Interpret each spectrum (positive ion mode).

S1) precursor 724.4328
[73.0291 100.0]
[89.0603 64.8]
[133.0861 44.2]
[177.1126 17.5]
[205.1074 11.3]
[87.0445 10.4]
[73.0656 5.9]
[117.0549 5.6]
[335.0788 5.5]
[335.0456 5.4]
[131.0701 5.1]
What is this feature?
Likely formula C31H62O17 ([M+NH4]+, ion C31H66NO17+). Eluted at 4.8 min.
Chance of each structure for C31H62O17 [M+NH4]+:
  O=C(O)CCOCCOCCOCCOCCOCCOCCOCCOCCOCCOCCOCCOCCOCCOCCO (15%)
  O=COCCOCCOCCOCCOCCOCCOCCOCCOCCOCCOCCOCCOCCOCCOCCO (in silico) (10%)
  COC(=O)COCCOCCOCCOCCOCCOCCOCCOCCOCCOCCOCCOCCOCCOCCO (8%)
  none of these (67%)
Peak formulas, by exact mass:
  335.0456: C8H15O14+
  205.1074: C9H17O5+
  177.1126: C8H17O4+
  133.0861: C6H13O3+
  131.0701: C6H11O3+
  117.0549: C5H9O3+
  89.0603: C4H9O2+
  87.0445: C4H7O2+
  73.0656: C4H9O+
  73.0291: C3H5O2+

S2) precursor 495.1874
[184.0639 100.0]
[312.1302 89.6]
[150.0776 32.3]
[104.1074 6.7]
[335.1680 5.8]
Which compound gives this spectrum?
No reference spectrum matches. Formula: undetermined. Low-mass fragments fit 150.0776 C6H8N5+, 104.1074 C5H14NO+. Eluted at 1.9 min.

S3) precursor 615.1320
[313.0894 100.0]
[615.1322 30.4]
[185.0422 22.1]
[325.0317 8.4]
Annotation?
[M+Na]+ of C27H28O15; a weak lead is CC1OC(Oc2c(-c3ccc(O)c(O)c3)oc3cc(O)cc(O)c3c2=O)C(O)C(O)C1OC(=O)CC(C)(O)CC(=O)O or something close to it. Likely class: Flavonoids. Eluted at 5.2 min.
Peak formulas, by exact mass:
  615.1322: precursor
  325.0317: C15H10NaO7+
  313.0894: C12H18NaO8+
  185.0422: C6H10NaO5+

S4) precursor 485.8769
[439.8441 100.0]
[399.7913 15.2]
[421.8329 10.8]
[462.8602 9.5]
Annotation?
Likely inorganic or metal-containing ion. Eluted at 1.2 min.

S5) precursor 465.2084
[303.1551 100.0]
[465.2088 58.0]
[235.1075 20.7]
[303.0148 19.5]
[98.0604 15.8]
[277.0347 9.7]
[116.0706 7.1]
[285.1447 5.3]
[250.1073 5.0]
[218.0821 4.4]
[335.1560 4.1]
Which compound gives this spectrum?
[M+H]+ of C19H32N2O11; a weak lead is COC1=C(NC(CCC(N)=O)COC2OC(CO)C(O)C(O)C2O)CC(O)(CO)CC1=O or something close to it. Eluted at 2.4 min.
Chance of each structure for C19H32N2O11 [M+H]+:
  COC1=C(NC(CCC(N)=O)COC2OC(CO)C(O)C(O)C2O)CC(O)(CO)CC1=O (38%)
  COC1=C(NC(CCC(N)=O)COC2C(CO)OC(O)C(O)C2O)CC(O)(CO)CC1=O (18%)
  COC1=C(NC(CO)CCC(N)=O)CC(CO)(OC2C(CO)OC(O)C(O)C2O)CC1=O (3%)
  none of these (41%)
Peak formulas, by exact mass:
  465.2088: precursor
  303.1551: C13H23N2O6+
  285.1447: C13H21N2O5+
  250.1073: C13H16NO4+
  235.1075: C12H15N2O3+
  218.0821: C12H12NO3+
  116.0706: C5H10NO2+
  98.0604: C5H8NO+

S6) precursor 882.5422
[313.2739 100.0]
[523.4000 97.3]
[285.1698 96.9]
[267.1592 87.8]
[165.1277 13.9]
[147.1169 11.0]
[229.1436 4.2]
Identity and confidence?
Likely formula C43H76O17 ([M+NH4]+, ion C43H80NO17+). Eluted at 7.8 min.
Peak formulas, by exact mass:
  523.4000: C31H55O6+
  313.2739: C19H37O3+
  285.1698: C15H25O5+
  267.1592: C15H23O4+
  229.1436: C12H21O4+
  165.1277: C11H17O+
  147.1169: C11H15+

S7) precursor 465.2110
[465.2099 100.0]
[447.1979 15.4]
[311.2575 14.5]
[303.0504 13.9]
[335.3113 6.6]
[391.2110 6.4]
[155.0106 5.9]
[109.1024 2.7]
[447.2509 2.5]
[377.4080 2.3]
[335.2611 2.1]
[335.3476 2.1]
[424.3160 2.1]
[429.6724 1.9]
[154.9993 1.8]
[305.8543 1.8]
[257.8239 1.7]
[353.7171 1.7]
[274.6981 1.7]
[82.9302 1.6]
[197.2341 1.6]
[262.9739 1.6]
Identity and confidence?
The ion is C24H33O9+. This scan alone may not settle the call. Eluted at 7.1 min.

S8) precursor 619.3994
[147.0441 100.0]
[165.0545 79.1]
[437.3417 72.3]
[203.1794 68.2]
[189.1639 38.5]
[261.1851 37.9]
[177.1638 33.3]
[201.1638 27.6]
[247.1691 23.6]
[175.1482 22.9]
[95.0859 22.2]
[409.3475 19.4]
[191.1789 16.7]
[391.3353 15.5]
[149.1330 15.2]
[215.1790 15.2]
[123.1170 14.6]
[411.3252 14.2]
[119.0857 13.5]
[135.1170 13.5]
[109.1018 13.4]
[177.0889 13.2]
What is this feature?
[M+H]+ of C39H54O6; a weak lead is 3-O-cis-Coumaroylmaslinic acid, CC1(C)CCC2(C(=O)O)CCC3(C)C(=CCC4C5(C)CC(O)C(OC(=O)C=Cc6ccc(O)cc6)C(C)(C)C5CCC43C)C2C1 or something close to it. Likely class: Prenol lipids. Eluted at 7.6 min.
Chance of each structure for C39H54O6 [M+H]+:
  3-O-cis-Coumaroylmaslinic acid, CC1(C)CCC2(C(=O)O)CCC3(C)C(=CCC4C5(C)CC(O)C(OC(=O)C=Cc6ccc(O)cc6)C(C)(C)C5CCC43C)C2C1 (17%)
  CC1CCC2(C(=O)O)CCC3(C)C(=CCC4C5(C)CC(O)C(OC(=O)C=Cc6ccc(O)cc6)C(C)(C)C5CCC43C)C2C1C (9%)
  none of these (74%)
Peak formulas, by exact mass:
  437.3417: C30H45O2+
  411.3252: C28H43O2+
  409.3475: C29H45O+
  391.3353: C29H43+
  261.1851: C17H25O2+
  247.1691: C16H23O2+
  215.1790: C16H23+
  203.1794: C15H23+
  201.1638: C15H21+
  191.1789: C14H23+
  189.1639: C14H21+
  177.1638: C13H21+
  175.1482: C13H19+
  165.0545: C9H9O3+
  149.1330: C11H17+
  147.0441: C9H7O2+
  135.1170: C10H15+
  123.1170: C9H15+
  119.0857: C9H11+
  109.1018: C8H13+
  95.0859: C7H11+

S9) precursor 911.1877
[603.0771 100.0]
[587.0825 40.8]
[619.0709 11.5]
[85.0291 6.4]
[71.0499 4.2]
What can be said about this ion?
Likely formula C42H38O23 ([M+H]+, ion C42H39O23+). Eluted at 4.0 min.
Chance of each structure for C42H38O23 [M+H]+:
  CC1OC(Oc2c(-c3cc(O)c(O)c(O)c3)oc3cc(Oc4cc(O)c5c(=O)c(OC6OC(C)C(O)C(O)C6O)c(-c6cc(O)c(O)c(O)c6)oc5c4)cc(O)c3c2=O)C(O)C(O)C1O (5%)
  O=c1c(OC2OC(CO)C(O)C(O)C2O)c(-c2ccc(O)c(Oc3cc(-c4oc5cc(O)cc(O)c5c(=O)c4OC4OC(CO)C(O)C(O)C4O)ccc3O)c2)oc2cc(O)cc(O)c12 (3%)
  CC1OC(OCC2OC(Oc3c(-c4ccc(O)c(O)c4)oc4c(C56OC5(c5ccc(O)c(O)c5)Oc5cc(O)cc(O)c5C6=O)c(O)cc(O)c4c3=O)C(O)C(O)C2O)C(O)C(O)C1O (in silico) (3%)
  none of these (89%)
Peak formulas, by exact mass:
  619.0709: C30H19O15+
  603.0771: C30H19O14+
  587.0825: C30H19O13+
  85.0291: C4H5O2+
  71.0499: C4H7O+

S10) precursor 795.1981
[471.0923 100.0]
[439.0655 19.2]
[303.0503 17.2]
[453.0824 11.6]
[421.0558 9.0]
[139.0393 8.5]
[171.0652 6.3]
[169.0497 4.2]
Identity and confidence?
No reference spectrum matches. Formula: undetermined. Precursor loses C12H20O10 to 471.0923. Low-mass fragments fit 139.0393 C7H7O3+. Eluted at 4.6 min.

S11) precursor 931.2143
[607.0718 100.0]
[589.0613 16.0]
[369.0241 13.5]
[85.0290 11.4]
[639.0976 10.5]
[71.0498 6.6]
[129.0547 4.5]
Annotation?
Tentative composition C40H44NaO24+. Another ion of the same compound would help confirm this. Eluted at 4.2 min.
Peak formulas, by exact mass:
  589.0613: C27H18NaO14+
  129.0547: C6H9O3+
  85.0290: C4H5O2+
  71.0498: C4H7O+

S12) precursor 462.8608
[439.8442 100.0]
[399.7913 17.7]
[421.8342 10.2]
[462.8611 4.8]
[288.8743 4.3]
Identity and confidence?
Likely inorganic or metal-containing ion. Eluted at 1.2 min.

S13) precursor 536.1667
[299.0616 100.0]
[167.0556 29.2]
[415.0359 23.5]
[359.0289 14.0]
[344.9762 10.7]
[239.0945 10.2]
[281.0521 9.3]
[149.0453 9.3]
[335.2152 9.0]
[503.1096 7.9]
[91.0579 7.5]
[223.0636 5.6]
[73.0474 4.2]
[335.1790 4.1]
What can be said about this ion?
Likely siloxane background ion. Eluted at 1.2 min.

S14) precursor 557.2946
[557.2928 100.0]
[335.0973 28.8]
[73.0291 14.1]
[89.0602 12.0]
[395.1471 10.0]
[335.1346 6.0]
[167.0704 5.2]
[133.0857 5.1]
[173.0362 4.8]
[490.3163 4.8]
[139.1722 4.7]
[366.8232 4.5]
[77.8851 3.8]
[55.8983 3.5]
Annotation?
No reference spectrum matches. Formula: undetermined. Low-mass fragments fit 89.0602 C4H9O2+, 73.0291 C3H5O2+. Eluted at 5.4 min.

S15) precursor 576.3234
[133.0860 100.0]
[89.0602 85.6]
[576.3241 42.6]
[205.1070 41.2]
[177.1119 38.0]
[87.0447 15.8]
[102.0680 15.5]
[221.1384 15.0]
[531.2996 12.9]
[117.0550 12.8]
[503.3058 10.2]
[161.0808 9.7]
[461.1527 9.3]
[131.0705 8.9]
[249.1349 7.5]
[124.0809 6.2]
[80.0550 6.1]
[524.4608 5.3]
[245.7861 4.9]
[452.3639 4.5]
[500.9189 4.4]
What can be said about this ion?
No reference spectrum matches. Candidate ion formulas, none certain: C24H50NO14+ (79% of fragment height). Low-mass fragments fit 133.0860 C6H13O3+, 131.0705 C6H11O3+, 117.0550 C5H9O3+, 89.0602 C4H9O2+, 87.0447 C4H7O2+. Eluted at 5.1 min.

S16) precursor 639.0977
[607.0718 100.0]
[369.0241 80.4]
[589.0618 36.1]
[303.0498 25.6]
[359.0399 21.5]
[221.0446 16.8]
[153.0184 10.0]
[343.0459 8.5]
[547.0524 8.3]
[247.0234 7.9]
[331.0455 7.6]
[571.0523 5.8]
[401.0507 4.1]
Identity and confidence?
Tentative composition C30H23O16+. Eluted at 4.2 min.
Peak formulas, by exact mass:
  607.0718: C29H19O15+ (CH4O lost)
  589.0618: C29H17O14+ (CH6O2 lost)
  571.0523: C29H15O13+ (CH8O3 lost)
  547.0524: C27H15O13+ (C3H8O3 lost)
  401.0507: C19H13O10+
  359.0399: C17H11O9+
  343.0459: C17H11O8+
  331.0455: C16H11O8+
  303.0498: C15H11O7+
  247.0234: C12H7O6+
  221.0446: C11H9O5+
  153.0184: C7H5O4+

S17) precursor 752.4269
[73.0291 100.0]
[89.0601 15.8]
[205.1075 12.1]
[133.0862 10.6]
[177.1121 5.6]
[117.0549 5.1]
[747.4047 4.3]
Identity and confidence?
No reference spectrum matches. Candidate ion formulas, none certain: C32H66NO18+ (75% of fragment height). Low-mass fragments fit 133.0862 C6H13O3+, 117.0549 C5H9O3+, 89.0601 C4H9O2+, 73.0291 C3H5O2+. Eluted at 5.3 min.

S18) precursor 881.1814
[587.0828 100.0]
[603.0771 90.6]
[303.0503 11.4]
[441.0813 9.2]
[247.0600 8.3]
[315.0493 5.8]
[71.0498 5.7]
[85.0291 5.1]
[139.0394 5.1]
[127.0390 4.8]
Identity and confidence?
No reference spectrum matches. Formula: undetermined. Low-mass fragments fit 139.0394 C7H7O3+, 85.0291 C4H5O2+, 71.0498 C4H7O+. Eluted at 4.2 min.

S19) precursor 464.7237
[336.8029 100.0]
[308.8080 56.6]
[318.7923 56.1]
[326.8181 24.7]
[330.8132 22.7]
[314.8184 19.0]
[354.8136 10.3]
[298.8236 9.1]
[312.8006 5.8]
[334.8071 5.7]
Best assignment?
Likely inorganic or metal-containing ion. Eluted at 1.1 min.

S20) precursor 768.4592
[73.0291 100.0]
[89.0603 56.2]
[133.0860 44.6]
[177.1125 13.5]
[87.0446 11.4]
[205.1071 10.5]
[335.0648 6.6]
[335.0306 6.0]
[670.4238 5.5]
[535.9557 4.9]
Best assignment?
Likely formula C33H66O18 ([M+NH4]+, ion C33H70NO18+). Eluted at 4.9 min.
Chance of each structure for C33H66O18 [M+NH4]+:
  O=C(O)CCOCCOCCOCCOCCOCCOCCOCCOCCOCCOCCOCCOCCOCCOCCOCCO (20%)
  COC(=O)COCCOCCOCCOCCOCCOCCOCCOCCOCCOCCOCCOCCOCCOCCOCCO (11%)
  O=COCCOCCOCCOCCOCCOCCOCCOCCOCCOCCOCCOCCOCCOCCOCCOCCO (in silico) (9%)
  none of these (60%)
Peak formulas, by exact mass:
  205.1071: C9H17O5+
  177.1125: C8H17O4+
  133.0860: C6H13O3+
  89.0603: C4H9O2+
  87.0446: C4H7O2+
  73.0291: C3H5O2+

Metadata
Species: Quercus velutina
Acquired on: Orbitrap Fusion
Setting: botanical garden, adult live plants
Material: stem
Project: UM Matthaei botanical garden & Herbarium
Tags: Plant peptides
